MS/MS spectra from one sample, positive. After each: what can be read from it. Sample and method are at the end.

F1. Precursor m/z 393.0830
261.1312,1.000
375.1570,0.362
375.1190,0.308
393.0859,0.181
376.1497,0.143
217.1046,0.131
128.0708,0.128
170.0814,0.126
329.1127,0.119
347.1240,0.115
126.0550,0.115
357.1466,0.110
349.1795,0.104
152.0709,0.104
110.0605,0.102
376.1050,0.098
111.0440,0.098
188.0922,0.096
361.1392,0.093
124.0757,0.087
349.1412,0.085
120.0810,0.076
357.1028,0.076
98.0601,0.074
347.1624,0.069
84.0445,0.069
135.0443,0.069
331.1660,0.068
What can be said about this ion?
Low-mass fragments fit 170.0814 C8H12NO3+, 152.0709 C8H10NO2+, 128.0708 C6H10NO2+, 126.0550 C6H8NO2+, 124.0757 C7H10NO+, 120.0810 C8H10N+, 111.0440 C6H7O2+, 110.0605 C6H8NO+, 98.0601 C5H8NO+, 84.0445 C4H6NO+. Retention time: 39 s.

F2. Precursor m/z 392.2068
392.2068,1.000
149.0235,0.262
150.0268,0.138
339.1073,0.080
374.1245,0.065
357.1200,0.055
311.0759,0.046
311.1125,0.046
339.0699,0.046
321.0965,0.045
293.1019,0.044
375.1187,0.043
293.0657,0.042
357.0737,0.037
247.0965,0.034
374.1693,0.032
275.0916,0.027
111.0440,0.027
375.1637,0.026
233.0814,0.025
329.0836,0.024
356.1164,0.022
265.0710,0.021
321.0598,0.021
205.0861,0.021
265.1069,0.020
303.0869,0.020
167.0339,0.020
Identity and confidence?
Tentative composition C21H30NO6+. Retention time: 41 s.

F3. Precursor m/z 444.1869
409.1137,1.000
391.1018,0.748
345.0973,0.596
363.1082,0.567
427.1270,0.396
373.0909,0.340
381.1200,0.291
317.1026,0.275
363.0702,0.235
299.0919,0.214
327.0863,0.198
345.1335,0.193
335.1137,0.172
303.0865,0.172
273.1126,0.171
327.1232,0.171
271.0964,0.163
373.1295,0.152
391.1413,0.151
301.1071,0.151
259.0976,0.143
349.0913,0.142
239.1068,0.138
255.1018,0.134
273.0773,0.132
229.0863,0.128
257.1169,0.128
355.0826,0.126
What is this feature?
Likely formula C20H26O10 ([M+NH4]+, ion C20H30NO10+). Retention time: 47 s.

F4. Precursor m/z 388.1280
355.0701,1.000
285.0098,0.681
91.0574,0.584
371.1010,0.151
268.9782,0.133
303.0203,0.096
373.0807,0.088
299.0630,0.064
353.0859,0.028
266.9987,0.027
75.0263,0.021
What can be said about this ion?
Likely siloxane background ion. Confidence 0.95. Retention time: 53 s.

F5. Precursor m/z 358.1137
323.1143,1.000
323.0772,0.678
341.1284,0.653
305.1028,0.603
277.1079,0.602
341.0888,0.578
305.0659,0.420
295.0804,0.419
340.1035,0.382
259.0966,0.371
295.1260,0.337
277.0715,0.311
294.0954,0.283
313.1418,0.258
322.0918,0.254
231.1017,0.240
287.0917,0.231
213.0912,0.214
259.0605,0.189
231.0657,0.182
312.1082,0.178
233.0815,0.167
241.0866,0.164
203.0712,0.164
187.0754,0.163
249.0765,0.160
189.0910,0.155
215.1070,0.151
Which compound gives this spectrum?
Tentative composition C15H20NO9+. Confidence 0.76. Retention time: 108 s.
Fragment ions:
m/z 187.0754 C12H11O2+
m/z 189.0910 C12H13O2+
m/z 203.0712 C12H11O3+
m/z 213.0912 C14H13O2+
m/z 215.1070 C14H15O2+
m/z 231.0657 C13H11O4+
m/z 231.1017 C14H15O3+
m/z 233.0815 C13H13O4+
m/z 249.0765 C13H13O5+
m/z 259.0605 C14H11O5+ loss of CH9NO4
m/z 277.0715 C14H13O6+ loss of CH7NO3
m/z 305.0659 C15H13O7+ loss of 2 H2O + NH3
m/z 312.1082 C14H18NO7+ loss of CH2O2
m/z 322.0918 C15H16NO7+ loss of 2 H2O
m/z 323.0772 C15H15O8+ loss of H2O + NH3
m/z 340.1035 C15H18NO8+ loss of H2O

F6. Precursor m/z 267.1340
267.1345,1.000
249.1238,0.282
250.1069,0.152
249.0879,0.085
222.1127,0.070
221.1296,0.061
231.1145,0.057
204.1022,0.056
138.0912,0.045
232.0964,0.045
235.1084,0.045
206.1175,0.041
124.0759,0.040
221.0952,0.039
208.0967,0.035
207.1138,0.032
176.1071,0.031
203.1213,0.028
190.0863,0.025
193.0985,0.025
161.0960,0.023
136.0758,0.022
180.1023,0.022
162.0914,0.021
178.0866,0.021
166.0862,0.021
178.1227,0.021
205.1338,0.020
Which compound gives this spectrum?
Likely formula C13H18N2O4 ([M+H]+, ion C13H19N2O4+). Confidence 0.74. Retention time: 135 s.
Fragment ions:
m/z 124.0759 C7H10NO+
m/z 136.0758 C8H10NO+
m/z 138.0912 C8H12NO+
m/z 161.0960 C11H13O+
m/z 162.0914 C10H12NO+
m/z 166.0862 C9H12NO2+
m/z 176.1071 C11H14NO+ loss of C2H5NO3
m/z 178.0866 C10H12NO2+ loss of C3H7NO2
m/z 178.1227 C11H16NO+ loss of C2H3NO3
m/z 180.1023 C10H14NO2+ loss of C3H5NO2
m/z 190.0863 C11H12NO2+ loss of C2H7NO2
m/z 204.1022 C12H14NO2+ loss of CH5NO2
m/z 205.1338 C12H17N2O+ loss of CH2O3
m/z 206.1175 C12H16NO2+ loss of CH3NO2
m/z 207.1138 C11H15N2O2+ loss of C2H4O2
m/z 208.0967 C11H14NO3+ loss of C2H5NO
m/z 221.1296 C12H17N2O2+ loss of CH2O2
m/z 222.1127 C12H16NO3+ loss of CH3NO
m/z 232.0964 C13H14NO3+ loss of H2O + NH3
m/z 235.1084 C12H15N2O3+ loss of CH4O
m/z 249.1238 C13H17N2O3+ loss of H2O
m/z 250.1069 C13H16NO4+ loss of NH3
m/z 267.1345 precursor

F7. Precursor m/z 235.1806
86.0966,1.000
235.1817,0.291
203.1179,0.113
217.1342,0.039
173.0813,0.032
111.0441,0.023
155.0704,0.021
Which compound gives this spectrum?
Likely formula C14H22N2O ([M+H]+, ion C14H23N2O+). A better scan would help confirm this. Confidence 0.92. Retention time: 203 s.
Fragment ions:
m/z 86.0966 C5H12N+
m/z 235.1817 precursor

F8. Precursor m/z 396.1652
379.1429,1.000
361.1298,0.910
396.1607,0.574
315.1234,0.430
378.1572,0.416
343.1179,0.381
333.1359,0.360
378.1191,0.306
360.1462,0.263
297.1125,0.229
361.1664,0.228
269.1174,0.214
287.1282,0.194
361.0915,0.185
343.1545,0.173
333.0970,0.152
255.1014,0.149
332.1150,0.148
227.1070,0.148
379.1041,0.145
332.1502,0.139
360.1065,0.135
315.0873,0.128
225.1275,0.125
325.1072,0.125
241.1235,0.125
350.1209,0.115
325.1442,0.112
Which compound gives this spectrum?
Mass differences fit CH2O2 + H2O to 332.1502. Retention time: 209 s.

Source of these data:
Source given for the study: Ocean Environmental Samples
MS platform: Q Exactive
Sample metadata: method: Q Exactive
Project: 220420 EcoHABMBARI0421 EnvMetabOrbi
Tags: Ocean
